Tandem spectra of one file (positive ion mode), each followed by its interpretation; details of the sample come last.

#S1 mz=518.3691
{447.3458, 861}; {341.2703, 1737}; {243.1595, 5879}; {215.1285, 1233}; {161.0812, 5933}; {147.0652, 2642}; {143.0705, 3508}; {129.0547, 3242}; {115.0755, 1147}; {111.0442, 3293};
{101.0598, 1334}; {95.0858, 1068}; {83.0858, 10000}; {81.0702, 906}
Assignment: Ion formula probably C27H52NO8+. Estimated probability 0.56. RT = 11.2 min

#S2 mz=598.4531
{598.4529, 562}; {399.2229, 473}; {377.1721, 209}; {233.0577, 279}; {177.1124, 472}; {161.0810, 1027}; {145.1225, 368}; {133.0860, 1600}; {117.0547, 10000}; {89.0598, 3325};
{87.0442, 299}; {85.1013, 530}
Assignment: [M+NH4]+ of C30H60O10; a weak lead is CCCCCCCCCCCCCOCCOCCOCCOCCOCCOCCOCCOCC(=O)OC or something close to it. Likely class: Carboxylic acids and derivatives. Estimated probability 0.62. RT = 11.2 min.
Chance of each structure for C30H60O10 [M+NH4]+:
  CCCCCCCCCCCCCOCCOCCOCCOCCOCCOCCOCCOCC(=O)OC, p=0.62
  other, p=0.38

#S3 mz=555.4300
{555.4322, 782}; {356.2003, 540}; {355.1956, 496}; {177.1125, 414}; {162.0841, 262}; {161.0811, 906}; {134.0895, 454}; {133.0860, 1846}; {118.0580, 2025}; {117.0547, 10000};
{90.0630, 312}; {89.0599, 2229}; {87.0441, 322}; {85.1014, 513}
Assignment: Ion C28H60NO9+, likely [M+NH4]+ of C28H56O9; structure open. Likely class: Carboxylic acids and derivatives. What was isolated is the M+1 isotope of that ion. Estimated probability 0.92. RT = 11.2 min

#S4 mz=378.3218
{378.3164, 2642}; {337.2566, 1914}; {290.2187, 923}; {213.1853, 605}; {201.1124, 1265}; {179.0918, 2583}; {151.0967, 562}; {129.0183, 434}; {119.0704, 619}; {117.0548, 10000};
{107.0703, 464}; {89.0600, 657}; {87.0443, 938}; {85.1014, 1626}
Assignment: [M+NH4]+ of C20H40O5; a weak lead is methyl 2-[2-(2-tridecoxyethoxy)ethoxy]acetate, CCCCCCCCCCCCCOCCOCCOCC(=O)OC or something close to it. Likely class: Carboxylic acids and derivatives. Estimated probability 0.51. RT = 11.2 min.
Chance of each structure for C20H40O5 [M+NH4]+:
  methyl 2-[2-(2-tridecoxyethoxy)ethoxy]acetate, CCCCCCCCCCCCCOCCOCCOCC(=O)OC, p=0.40
  other, p=0.60

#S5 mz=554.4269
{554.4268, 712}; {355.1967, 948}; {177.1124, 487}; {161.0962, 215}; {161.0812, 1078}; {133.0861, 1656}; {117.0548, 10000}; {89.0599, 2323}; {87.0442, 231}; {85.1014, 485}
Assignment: [M+NH4]+ of C28H56O9; a weak lead is CCCCCCCCCCCCCOCCOCCOCCOCCOCCOCCOCC(=O)OC or something close to it. Likely class: Carboxylic acids and derivatives. Estimated probability 0.64. RT = 11.2 min.
Chance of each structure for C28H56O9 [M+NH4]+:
  CCCCCCCCCCCCCOCCOCCOCCOCCOCCOCCOCC(=O)OC, p=0.64
  other, p=0.36

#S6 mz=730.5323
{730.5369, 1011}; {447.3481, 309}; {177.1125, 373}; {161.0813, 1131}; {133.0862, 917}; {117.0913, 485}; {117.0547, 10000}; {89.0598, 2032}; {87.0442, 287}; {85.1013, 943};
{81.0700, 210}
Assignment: [M+NH4]+ of C36H72O13; a weak lead is CCCCCCCCCCCCCOCCOCCOCCOCCOCCOCCOCCOCCOCCOCCOCC(=O)OC or something close to it. Likely class: Carboxylic acids and derivatives. Estimated probability 0.57. RT = 11.2 min.
Chance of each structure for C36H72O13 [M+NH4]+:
  CCCCCCCCCCCCCOCCOCCOCCOCCOCCOCCOCCOCCOCCOCCOCC(=O)OC, p=0.57
  other, p=0.43

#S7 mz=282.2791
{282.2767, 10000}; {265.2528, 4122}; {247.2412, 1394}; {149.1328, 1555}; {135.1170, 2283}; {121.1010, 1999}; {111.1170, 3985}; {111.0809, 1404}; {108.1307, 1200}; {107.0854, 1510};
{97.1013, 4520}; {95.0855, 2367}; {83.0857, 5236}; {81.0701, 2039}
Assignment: Tentatively the lipid FA 18:1 amide (C18H35NO, [M+H]+). Estimated probability 0.60. RT = 11.2 min

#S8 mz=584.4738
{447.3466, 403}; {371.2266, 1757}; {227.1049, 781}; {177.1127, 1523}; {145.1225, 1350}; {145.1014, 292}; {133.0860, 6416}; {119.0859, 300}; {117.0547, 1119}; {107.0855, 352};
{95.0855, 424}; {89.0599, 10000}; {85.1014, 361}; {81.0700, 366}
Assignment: [M+NH4]+ of C30H62O9; a weak lead is CCCCCCCCCCCCCCOCCOCCOCCOCCOCCOCCOCCOCCO or something close to it. Likely class: Organooxygen compounds. Estimated probability 0.57. RT = 11.2 min.
Chance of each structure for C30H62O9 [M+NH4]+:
  CCCCCCCCCCCCCCOCCOCCOCCOCCOCCOCCOCCOCCO, p=0.57
  other, p=0.43

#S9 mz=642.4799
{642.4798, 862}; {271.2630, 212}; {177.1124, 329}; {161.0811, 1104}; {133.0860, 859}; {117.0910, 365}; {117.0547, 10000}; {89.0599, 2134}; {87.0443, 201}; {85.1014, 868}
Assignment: [M+NH4]+ of C32H64O11; a weak lead is CCCCCCCCCCCCCOCCOCCOCCOCCOCCOCCOCCOCCOCC(=O)OC or something close to it. Likely class: Carboxylic acids and derivatives. Estimated probability 0.57. RT = 11.2 min.
Chance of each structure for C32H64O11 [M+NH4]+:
  CCCCCCCCCCCCCOCCOCCOCCOCCOCCOCCOCCOCCOCC(=O)OC, p=0.57
  other, p=0.43

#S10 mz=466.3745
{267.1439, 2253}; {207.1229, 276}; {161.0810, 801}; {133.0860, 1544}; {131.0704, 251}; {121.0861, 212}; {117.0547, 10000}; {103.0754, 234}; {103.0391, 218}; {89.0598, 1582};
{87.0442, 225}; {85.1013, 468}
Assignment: [M+NH4]+ of C24H48O7; a weak lead is CCCCCCCCCCCCCOCCOCCOCCOCCOCC(=O)OC or something close to it. Likely class: Carboxylic acids and derivatives. Estimated probability 0.62. RT = 11.2 min.
Chance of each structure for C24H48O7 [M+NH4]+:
  CCCCCCCCCCCCCOCCOCCOCCOCCOCC(=O)OC, p=0.62
  other, p=0.38

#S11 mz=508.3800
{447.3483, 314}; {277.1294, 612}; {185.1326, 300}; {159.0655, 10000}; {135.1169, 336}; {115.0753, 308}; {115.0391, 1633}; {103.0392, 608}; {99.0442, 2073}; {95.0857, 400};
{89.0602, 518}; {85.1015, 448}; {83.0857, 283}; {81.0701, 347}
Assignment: Low-mass fragments fit 159.0655 C7H11O4+, 115.0391 C5H7O3+, 103.0392 C4H7O3+, 99.0442 C5H7O2+, 89.0602 C4H9O2+. RT = 11.3 min

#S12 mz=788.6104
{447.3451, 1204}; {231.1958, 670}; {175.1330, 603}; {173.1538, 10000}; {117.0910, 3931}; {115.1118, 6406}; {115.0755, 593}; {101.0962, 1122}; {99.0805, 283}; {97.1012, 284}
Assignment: Ion C40H86NO13+, likely [M+NH4]+ of C40H82O13; structure open. Likely class: Organooxygen compounds. Estimated probability 0.88. RT = 11.3 min.
Chance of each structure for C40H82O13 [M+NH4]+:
  CCCCOCC(C)OCC(C)OCC(C)OCC(C)OCC(C)OCC(C)OCC(C)OCC(C)OCC(C)OCC(C)OCC(C)OCC(C)O, p=0.49
  CCCCOC(C)COC(C)COC(C)COC(C)COC(C)COC(C)COC(C)COC(C)COC(C)COC(C)COC(C)COC(C)CO, p=0.15
  other, p=0.36

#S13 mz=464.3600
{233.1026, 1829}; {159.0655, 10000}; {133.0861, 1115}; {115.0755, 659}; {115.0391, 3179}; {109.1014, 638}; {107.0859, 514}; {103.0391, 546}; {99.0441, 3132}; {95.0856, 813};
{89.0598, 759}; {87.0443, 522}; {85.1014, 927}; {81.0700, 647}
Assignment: Ion C24H50NO7+, likely [M+NH4]+ of C24H46O7; structure open. Estimated probability 0.74. RT = 11.3 min

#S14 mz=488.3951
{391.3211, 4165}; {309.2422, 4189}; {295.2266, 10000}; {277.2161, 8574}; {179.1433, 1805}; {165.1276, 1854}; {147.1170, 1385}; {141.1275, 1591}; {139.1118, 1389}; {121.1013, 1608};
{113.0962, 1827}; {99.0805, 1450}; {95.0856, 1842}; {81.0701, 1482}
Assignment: Ion formula probably C27H54NO6+. This ion alone may not settle the call. Estimated probability 0.69. RT = 11.3 min

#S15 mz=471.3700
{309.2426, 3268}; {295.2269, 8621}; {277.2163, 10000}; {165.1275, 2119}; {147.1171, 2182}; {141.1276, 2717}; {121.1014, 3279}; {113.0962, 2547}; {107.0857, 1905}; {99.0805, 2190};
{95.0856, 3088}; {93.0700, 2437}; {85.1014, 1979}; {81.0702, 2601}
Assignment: Tentative formulas, best first: C27H51O6+ 0.16. Low-mass fragments fit 141.1276 C9H17O+, 121.1014 C9H13+, 113.0962 C7H13O+, 95.0856 C7H11+, 81.0702 C6H9+. RT = 11.3 min

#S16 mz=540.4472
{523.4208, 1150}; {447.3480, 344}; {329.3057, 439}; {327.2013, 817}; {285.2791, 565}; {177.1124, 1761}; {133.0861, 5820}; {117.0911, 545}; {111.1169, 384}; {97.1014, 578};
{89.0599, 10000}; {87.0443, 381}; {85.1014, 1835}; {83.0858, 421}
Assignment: [M+NH4]+ of C28H58O8; a weak lead is CCCCCCCCCCCCCCOCCOCCOCCOCCOCCOCCOCCO or something close to it. Likely class: Organooxygen compounds. Estimated probability 0.53. RT = 11.3 min.
Chance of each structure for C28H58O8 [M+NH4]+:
  CCCCCCCCCCCCCCOCCOCCOCCOCCOCCOCCOCCO, p=0.53
  other, p=0.47

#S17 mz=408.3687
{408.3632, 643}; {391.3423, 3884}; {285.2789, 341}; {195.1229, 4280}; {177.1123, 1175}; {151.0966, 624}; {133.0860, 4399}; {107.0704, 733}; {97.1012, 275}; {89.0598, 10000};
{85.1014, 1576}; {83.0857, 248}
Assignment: [M+NH4]+ of C22H46O5; a weak lead is 2-[2-[2-(2-tetradecoxyethoxy)ethoxy]ethoxy]ethanol, CCCCCCCCCCCCCCOCCOCCOCCOCCO or something close to it. Likely class: Organooxygen compounds. Estimated probability 0.69. RT = 11.3 min.
Chance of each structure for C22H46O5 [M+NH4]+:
  2-[2-[2-(2-tetradecoxyethoxy)ethoxy]ethoxy]ethanol, CCCCCCCCCCCCCCOCCOCCOCCOCCO, p=0.69
  other, p=0.31

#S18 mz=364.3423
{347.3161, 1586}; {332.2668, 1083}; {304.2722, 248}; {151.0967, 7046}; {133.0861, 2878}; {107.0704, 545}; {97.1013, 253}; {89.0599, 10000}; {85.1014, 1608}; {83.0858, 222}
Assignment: [M+NH4]+ of C20H42O4; a weak lead is 2-[2-(2-tetradecoxyethoxy)ethoxy]ethanol, CCCCCCCCCCCCCCOCCOCCOCCO or something close to it. Likely class: Organooxygen compounds. Estimated probability 0.61. RT = 11.4 min.
Chance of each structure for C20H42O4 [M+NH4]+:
  2-[2-(2-tetradecoxyethoxy)ethoxy]ethanol, CCCCCCCCCCCCCCOCCOCCOCCO, p=0.61
  other, p=0.39

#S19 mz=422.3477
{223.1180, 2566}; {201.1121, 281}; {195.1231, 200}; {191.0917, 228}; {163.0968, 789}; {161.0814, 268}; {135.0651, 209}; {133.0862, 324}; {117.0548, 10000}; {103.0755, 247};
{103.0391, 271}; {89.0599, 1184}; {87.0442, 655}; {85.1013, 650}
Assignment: [M+NH4]+ of C22H44O6; a weak lead is methyl 2-[2-[2-(2-tridecoxyethoxy)ethoxy]ethoxy]acetate, CCCCCCCCCCCCCOCCOCCOCCOCC(=O)OC or something close to it. Likely class: Carboxylic acids and derivatives. Estimated probability 0.62. RT = 11.4 min.
Chance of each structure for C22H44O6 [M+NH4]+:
  methyl 2-[2-[2-(2-tridecoxyethoxy)ethoxy]ethoxy]acetate, CCCCCCCCCCCCCOCCOCCOCCOCC(=O)OC, p=0.62
  other, p=0.38

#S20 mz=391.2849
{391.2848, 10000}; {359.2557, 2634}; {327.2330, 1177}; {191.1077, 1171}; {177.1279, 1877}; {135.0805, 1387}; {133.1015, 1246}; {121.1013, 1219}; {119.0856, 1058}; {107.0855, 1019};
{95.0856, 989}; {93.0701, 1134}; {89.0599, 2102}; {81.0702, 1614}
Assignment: Ion formula C24H39O4+; adduct and structure open. Estimated probability 0.96. RT = 11.4 min

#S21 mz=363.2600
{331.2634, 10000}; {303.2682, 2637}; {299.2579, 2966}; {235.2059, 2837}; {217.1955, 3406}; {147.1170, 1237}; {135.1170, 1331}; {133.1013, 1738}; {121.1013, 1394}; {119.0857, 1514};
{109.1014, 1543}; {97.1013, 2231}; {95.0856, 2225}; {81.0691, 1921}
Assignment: Low-mass fragments fit 133.1013 C10H13+, 119.0857 C9H11+, 109.1014 C8H13+, 97.1013 C7H13+, 95.0856 C7H11+. RT = 11.4 min

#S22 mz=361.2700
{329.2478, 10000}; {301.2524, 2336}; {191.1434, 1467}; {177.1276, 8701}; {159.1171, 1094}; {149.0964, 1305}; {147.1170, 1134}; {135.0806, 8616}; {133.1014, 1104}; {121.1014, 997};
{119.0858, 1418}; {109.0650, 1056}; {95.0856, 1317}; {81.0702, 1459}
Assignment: Low-mass fragments fit 149.0964 C10H13O+, 135.0806 C9H11O+, 119.0858 C9H11+, 95.0856 C7H11+, 81.0702 C6H9+. RT = 11.4 min

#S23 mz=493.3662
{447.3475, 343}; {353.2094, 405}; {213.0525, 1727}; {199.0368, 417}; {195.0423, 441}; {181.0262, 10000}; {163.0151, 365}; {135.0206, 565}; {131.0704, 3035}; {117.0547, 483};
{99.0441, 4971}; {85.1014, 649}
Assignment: Tentative formulas, best first: C26H54O6P+ 0.79. The first would be C26H53O6P as [M+H]+. Low-mass fragments fit 131.0704 C6H11O3+, 99.0441 C5H7O2+, 85.1014 C6H13+. RT = 11.4 min

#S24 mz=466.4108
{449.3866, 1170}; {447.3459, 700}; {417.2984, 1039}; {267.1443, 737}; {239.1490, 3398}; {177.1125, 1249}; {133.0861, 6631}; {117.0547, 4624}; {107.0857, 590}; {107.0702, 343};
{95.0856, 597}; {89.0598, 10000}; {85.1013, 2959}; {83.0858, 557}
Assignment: [M+NH4]+ of C25H52O6; a weak lead is CCCCCCCCCCCCCCCOCCOCCOCCOCCOCCO or something close to it. Estimated probability 0.52. RT = 11.4 min.
Chance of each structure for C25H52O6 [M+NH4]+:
  CCCCCCCCCCCCCCCOCCOCCOCCOCCOCCO, p=0.27
  other, p=0.73

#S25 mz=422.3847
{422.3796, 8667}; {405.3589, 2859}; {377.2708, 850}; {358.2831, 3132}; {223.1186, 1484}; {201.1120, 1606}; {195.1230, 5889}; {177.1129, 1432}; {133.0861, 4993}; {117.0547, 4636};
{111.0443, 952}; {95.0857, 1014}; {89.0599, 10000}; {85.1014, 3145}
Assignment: Neutral losses: NH3 to 405.3589. Low-mass fragments fit 133.0861 C6H13O3+, 117.0547 C5H9O3+, 95.0857 C7H11+, 89.0599 C4H9O2+, 85.1014 C6H13+. Commonly read as 133.0861 (polyethylene glycol unit), 89.0599 (polyethylene glycol unit), though other structures fit. RT = 11.5 min

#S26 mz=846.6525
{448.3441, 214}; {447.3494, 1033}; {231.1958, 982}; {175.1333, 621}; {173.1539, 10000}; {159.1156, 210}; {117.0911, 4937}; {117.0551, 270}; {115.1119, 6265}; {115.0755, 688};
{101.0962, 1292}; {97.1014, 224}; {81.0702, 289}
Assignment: Ion C43H92NO14+, likely [M+NH4]+ of C43H88O14; structure open. Likely class: Organooxygen compounds. Estimated probability 0.84. RT = 11.5 min.
Chance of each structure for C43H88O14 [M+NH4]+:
  CCCCOCC(C)OCC(C)OCC(C)OCC(C)OCC(C)OCC(C)OCC(C)OCC(C)OCC(C)OCC(C)OCC(C)OCC(C)OCC(C)O (in silico), p=0.17
  CCCCOC(C)COC(C)COC(C)COC(C)COC(C)COC(C)COC(C)COC(C)COC(C)COC(C)COC(C)COC(C)COC(C)CO, p=0.09
  other, p=0.74

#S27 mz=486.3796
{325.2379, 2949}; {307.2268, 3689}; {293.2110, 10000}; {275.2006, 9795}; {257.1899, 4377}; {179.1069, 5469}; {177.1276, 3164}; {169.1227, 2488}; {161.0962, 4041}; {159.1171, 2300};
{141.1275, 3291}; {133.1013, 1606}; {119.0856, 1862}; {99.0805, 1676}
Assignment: Ion C27H52NO6+, likely [M+NH4]+ of C27H48O6; structure open. A better scan would help confirm this. Estimated probability 0.92. RT = 11.5 min

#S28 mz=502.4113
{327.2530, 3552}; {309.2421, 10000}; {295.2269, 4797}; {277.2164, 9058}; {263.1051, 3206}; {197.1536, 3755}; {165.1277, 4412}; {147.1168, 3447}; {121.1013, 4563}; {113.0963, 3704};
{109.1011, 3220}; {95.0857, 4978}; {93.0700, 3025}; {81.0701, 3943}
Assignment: Ion C28H56NO6+, likely [M+NH4]+ of C28H52O6; structure open. A better scan would help confirm this. Estimated probability 0.88. RT = 11.5 min

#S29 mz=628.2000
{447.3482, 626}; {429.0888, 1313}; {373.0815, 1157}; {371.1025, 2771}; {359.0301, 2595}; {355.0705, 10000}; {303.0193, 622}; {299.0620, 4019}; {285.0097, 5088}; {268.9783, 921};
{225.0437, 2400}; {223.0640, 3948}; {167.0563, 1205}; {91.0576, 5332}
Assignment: Likely siloxane background ion. Estimated probability 0.95. RT = 11.5 min

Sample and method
Source given for the study: environmental samples
Acquired on: Q Exactive
Study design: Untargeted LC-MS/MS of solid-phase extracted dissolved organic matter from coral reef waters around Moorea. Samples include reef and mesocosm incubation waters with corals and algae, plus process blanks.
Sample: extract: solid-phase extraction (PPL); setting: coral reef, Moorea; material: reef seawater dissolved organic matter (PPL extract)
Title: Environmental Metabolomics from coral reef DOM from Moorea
